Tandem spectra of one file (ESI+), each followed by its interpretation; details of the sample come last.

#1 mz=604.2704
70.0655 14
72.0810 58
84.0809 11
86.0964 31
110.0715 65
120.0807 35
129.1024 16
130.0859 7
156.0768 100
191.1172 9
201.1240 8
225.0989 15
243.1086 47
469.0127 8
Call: Small ions: 156.0768 C6H10N3O2+, 130.0859 C6H12NO2+, 129.1024 C6H13N2O+, 120.0807 C8H10N+, 110.0715 C5H8N3+, 86.0964 C5H12N+, 84.0809 C5H10N+, 72.0810 C4H10N+, 70.0655 C4H8N+. Retention 0.5 min.

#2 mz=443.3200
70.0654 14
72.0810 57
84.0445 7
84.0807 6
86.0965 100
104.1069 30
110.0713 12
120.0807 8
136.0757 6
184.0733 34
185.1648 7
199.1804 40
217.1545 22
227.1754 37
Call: Small ions: 136.0757 C8H10NO+, 120.0807 C8H10N+, 110.0713 C5H8N3+, 104.1069 C5H14NO+, 86.0965 C5H12N+, 84.0807 C5H10N+, 84.0445 C4H6NO+, 72.0810 C4H10N+, 70.0654 C4H8N+. Retention 3.2 min.

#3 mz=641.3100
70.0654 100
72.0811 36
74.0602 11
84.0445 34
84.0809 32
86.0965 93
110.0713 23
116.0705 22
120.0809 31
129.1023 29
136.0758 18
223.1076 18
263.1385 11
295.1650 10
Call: Small ions: 136.0758 C8H10NO+, 129.1023 C6H13N2O+, 120.0809 C8H10N+, 116.0705 C5H10NO2+, 110.0713 C5H8N3+, 86.0965 C5H12N+, 84.0809 C5H10N+, 84.0445 C4H6NO+, 74.0602 C3H8NO+, 72.0811 C4H10N+, 70.0654 C4H8N+. Retention 3.1 min.

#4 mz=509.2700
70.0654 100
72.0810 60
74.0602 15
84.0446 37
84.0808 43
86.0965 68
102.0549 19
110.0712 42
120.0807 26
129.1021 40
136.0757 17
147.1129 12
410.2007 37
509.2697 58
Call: Small ions: 147.1129 C6H15N2O2+, 136.0757 C8H10NO+, 129.1021 C6H13N2O+, 120.0807 C8H10N+, 110.0712 C5H8N3+, 102.0549 C4H8NO2+, 86.0965 C5H12N+, 84.0808 C5H10N+, 84.0446 C4H6NO+, 74.0602 C3H8NO+, 72.0810 C4H10N+, 70.0654 C4H8N+. Retention 2.4 min.

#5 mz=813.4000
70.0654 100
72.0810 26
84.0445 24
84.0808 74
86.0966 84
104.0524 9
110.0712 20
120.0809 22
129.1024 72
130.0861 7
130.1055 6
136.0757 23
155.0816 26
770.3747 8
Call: Small ions: 155.0816 C7H11N2O2+, 136.0757 C8H10NO+, 130.0861 C6H12NO2+, 129.1024 C6H13N2O+, 120.0809 C8H10N+, 110.0712 C5H8N3+, 86.0966 C5H12N+, 84.0808 C5H10N+, 84.0445 C4H6NO+, 72.0810 C4H10N+, 70.0654 C4H8N+. Retention 3.2 min.

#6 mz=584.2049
70.0653 18 C4H8N+
84.0806 6 C5H10N+
110.0713 15 C5H8N3+
118.0318 11 C4H8NOS+
130.0494 5 C5H8NO3+
147.0588 59 C5H11N2OS+
149.0744 23 C5H13N2OS+
177.0328 21
181.0458 8
220.1089 7 C11H14N3O2+
231.0425 31
237.1349 19
325.0999 100
454.1378 6 C18H24N5O7S+ (loss of C3H14O3S)
Call: Ion formula probably C21H38N5O10S2+. Retention 0.5 min.
Ranked candidates for C21H37N5O10S2 [M+H]+: CC(C)(CO)C(O)C(=O)NCCC(=O)NCCSSCC(NC(=O)CCC(N)C(=O)O)C(=O)NCC(=O)O (in silico): 20% | none of these: 80%

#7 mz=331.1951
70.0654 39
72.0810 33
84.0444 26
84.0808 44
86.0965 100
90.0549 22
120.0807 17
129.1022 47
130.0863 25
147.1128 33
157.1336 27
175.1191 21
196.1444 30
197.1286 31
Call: Small ions: 157.1336 C8H17N2O+, 147.1128 C6H15N2O2+, 130.0863 C6H12NO2+, 129.1022 C6H13N2O+, 120.0807 C8H10N+, 90.0549 C3H8NO2+, 86.0965 C5H12N+, 84.0808 C5H10N+, 84.0444 C4H6NO+, 72.0810 C4H10N+, 70.0654 C4H8N+. Retention 0.4 min.

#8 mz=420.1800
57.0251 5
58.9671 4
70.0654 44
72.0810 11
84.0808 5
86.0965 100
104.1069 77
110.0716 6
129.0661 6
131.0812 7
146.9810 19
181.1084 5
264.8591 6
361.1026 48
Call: Small ions: 131.0812 C5H11N2O2+, 129.0661 C5H9N2O2+, 110.0716 C5H8N3+, 104.1069 C5H14NO+, 86.0965 C5H12N+, 84.0808 C5H10N+, 72.0810 C4H10N+, 70.0654 C4H8N+. Retention 1.9 min.

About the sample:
Organism or sample type: Mus musculus
Instrument: Q Exactive
Preparation in this study: Tissue extracted with methanol-water (1:1), sulfadimethoxine internal standard; reverse phase C18 LC-MS/MS on Q Exactive, positive electrospray.
Method: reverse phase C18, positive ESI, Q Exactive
Material: colon
Extract: methanol-water (1:1)
Data set: ABX 3D Mouse Plates 1-16
